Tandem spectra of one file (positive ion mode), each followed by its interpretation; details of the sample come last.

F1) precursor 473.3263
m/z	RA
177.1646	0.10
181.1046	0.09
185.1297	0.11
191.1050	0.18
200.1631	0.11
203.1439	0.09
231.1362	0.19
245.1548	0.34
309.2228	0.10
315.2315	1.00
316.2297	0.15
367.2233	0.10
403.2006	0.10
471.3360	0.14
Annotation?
Tentative composition C29H45O5+. This scan alone may not settle the call. Elutes at 8.7 min.

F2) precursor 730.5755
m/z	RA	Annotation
184.0741	0.40	C5H15NO4P+
307.2988	0.19	C21H39O+
322.2784	0.14
337.2665	0.34
339.2842	0.14
390.3102	0.13
411.1616	0.15
587.5017	0.15	C38H67O4+
589.5541	1.00	C39H73O3+
590.5190	0.14
590.5593	0.43
591.5646	0.22
601.4252	0.14
671.4678	0.17
Identity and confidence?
Tentative composition C41H81NO7P+. Estimated probability 0.87. Elutes at 8.8 min.

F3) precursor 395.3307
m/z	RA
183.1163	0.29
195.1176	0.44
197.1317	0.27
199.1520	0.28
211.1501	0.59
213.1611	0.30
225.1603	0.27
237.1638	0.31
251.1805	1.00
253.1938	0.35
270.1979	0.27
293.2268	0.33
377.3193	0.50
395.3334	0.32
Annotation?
Tentative composition C28H43O+. Elutes at 8.8 min.

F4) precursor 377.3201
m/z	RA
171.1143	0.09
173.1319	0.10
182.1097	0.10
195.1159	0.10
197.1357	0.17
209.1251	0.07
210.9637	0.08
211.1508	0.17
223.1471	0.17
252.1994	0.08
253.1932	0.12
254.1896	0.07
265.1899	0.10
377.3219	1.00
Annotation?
Tentative composition C28H41+. Another ion of the same compound would help confirm this. Elutes at 8.8 min.

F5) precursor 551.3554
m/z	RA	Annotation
185.0771	0.29
220.1403	0.04
221.1519	0.05	C12H22NaO2+
265.2612	0.04
268.0990	0.04
326.2080	0.06	C18H30O5+•
379.2088	0.05	C19H32NaO6+
439.2277	0.52	C21H36NaO8+
440.2288	0.10
465.3253	0.04
491.3284	0.13
533.3441	0.06	C29H50NaO7+ (loss of H2O)
549.3290	0.06
551.3561	1.00	precursor
What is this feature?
Tentative composition C29H52NaO8+. This scan alone may not settle the call. Estimated probability 0.79. Elutes at 8.9 min.

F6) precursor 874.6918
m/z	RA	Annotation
171.1146	0.02
189.1269	0.03
191.1059	0.03
341.2411	0.02
377.3206	1.00	C28H41+
378.3253	0.25
379.3251	0.07
393.3135	0.06	C28H41O+
395.3282	0.12
411.3212	0.04
451.3178	0.25
469.3167	0.03
502.3313	0.05	C33H44NO3+
575.4919	0.02
What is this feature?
Tentative composition C56H92NO6+. Estimated probability 0.53. Elutes at 8.9 min.

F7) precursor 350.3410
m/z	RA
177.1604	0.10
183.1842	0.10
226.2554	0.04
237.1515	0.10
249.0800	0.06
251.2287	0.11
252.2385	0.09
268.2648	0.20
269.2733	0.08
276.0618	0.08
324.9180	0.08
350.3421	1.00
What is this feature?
Tentative composition C23H44NO+. This scan alone may not settle the call. Elutes at 8.9 min.

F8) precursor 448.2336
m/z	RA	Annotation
167.9926	1.00	C7H6NS2+
168.0245	0.11	C8H8O2S+•
169.9878	0.31
175.1503	0.13
179.1801	0.09	C13H23+
205.1890	0.09
219.2087	0.09
246.2218	0.10	C17H28N+
283.1563	0.12	C18H21NO2+•
289.1363	0.08
337.3735	0.07
369.1950	0.08
417.2649	0.07
445.3680	0.07
What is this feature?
C25H38NO2S2+; most likely C25H37NO2S2 as [M+H]+. No structure assigned. This scan alone may not settle the call. Estimated probability 0.73. Elutes at 9.0 min.
Chance of each structure for C25H37NO2S2 [M+H]+: 0.14 CCCCCCC(O)CC=CCCCCCCCC(=O)Sc1nc2ccccc2s1 (in silico); 0.86 something else

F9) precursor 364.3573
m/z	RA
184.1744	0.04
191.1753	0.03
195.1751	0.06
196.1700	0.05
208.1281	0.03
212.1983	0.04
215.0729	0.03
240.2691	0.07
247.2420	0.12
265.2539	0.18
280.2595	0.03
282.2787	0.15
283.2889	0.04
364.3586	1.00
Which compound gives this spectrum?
Tentative composition C24H46NO+. This scan alone may not settle the call. Elutes at 9.2 min.

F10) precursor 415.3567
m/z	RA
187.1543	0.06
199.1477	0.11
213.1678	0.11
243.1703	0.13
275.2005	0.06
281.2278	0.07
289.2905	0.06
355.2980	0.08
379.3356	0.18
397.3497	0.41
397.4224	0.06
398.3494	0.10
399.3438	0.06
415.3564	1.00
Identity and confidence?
Tentative composition C28H47O2+. Elutes at 9.2 min.

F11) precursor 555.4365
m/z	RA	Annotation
180.1425	0.12
190.1232	0.24	C12H16NO+
208.1322	0.26	C12H18NO2+
218.1174	0.26	C13H16NO2+
234.1129	0.23	C13H16NO3+
236.1280	0.82	C13H18NO3+
237.1299	0.15
252.1268	0.13
254.1376	1.00	C13H20NO4+
255.1382	0.16
303.1547	0.16	C13H23N2O6+
386.2314	0.12
446.2481	0.16
498.3540	0.19
Which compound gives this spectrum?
Tentative composition C31H59N2O6+. Another ion of the same compound would help confirm this. Estimated probability 0.69. Elutes at 9.2 min.

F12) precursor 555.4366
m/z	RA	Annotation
181.1249	0.05
190.1220	0.16	C12H16NO+
191.1304	0.05
208.1316	0.06
209.1331	0.03
236.1281	1.00	C13H18NO3+
237.1313	0.14
238.1351	0.03
252.1229	0.03
254.1417	0.36	C16H18N2O+•
255.1407	0.05
386.2267	0.04
391.2801	0.25	C19H39N2O6+
392.2880	0.08
Which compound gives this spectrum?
Tentative composition C31H59N2O6+. Another ion of the same compound would help confirm this. Estimated probability 0.67. Elutes at 9.3 min.

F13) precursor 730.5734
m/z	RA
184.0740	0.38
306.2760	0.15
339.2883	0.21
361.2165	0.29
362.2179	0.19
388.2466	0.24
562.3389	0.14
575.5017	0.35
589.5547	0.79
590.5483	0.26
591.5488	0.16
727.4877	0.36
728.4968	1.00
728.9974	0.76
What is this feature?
Tentative composition C41H81NO7P+. Elutes at 9.4 min.

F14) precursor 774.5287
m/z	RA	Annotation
184.0735	1.00	C5H15NO4P+
185.0775	0.12
276.2668	0.04
294.2789	0.07	C19H36NO+
300.2875	0.03
573.4764	0.03
575.5049	0.68
576.5061	0.34
577.5065	0.10
578.5209	0.03
589.5179	0.06	C38H69O4+
590.5242	0.04
594.5490	0.05
693.9861	0.07
Annotation?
Likely the lipid PS 35:2 (C41H76NO10P, [M+H]+). Estimated probability 0.88. Elutes at 9.4 min.

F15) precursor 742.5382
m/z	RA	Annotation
184.0724	0.33	C5H15NO4P+
379.2227	0.26	C18H36O6P+
491.3449	0.21
599.5024	0.56	C39H67O4+
600.5053	0.25
601.5190	1.00	C39H69O4+
602.5181	0.43
603.5371	0.39
605.5539	0.42
663.4982	0.63
664.4938	0.27	C35H71NO8P+ (loss of C6H6)
684.4462	0.36
685.4800	0.68	C38H70O8P+ (loss of C3H7N)
686.4818	0.27
Identity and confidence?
Tentative composition C41H77NO8P+. Estimated probability 0.81. Elutes at 9.4 min.

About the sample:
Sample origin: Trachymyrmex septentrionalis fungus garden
Mass spectrometer: maXis
Method: C18 reversed phase, ESI, maXis Q-TOF
Extract: dichloromethane/methanol
Material: fungus garden
Study: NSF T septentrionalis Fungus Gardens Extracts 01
